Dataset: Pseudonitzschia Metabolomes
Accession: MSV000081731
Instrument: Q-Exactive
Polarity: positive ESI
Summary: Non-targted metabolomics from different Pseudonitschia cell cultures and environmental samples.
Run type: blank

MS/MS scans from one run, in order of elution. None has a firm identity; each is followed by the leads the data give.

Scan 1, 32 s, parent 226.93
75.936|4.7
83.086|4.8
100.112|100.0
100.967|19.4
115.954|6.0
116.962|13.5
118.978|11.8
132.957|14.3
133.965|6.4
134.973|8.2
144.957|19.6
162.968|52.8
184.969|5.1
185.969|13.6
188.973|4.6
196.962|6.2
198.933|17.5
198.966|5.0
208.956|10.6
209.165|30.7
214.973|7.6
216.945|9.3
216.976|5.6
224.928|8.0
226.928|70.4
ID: Likely inorganic or metal-containing ion.

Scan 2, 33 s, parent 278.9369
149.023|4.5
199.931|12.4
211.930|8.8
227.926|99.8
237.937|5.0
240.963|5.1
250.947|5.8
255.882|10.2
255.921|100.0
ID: Likely inorganic or metal-containing ion.

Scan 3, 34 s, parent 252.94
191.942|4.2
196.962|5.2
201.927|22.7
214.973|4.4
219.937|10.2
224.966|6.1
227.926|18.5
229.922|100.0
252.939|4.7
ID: Likely inorganic or metal-containing ion.
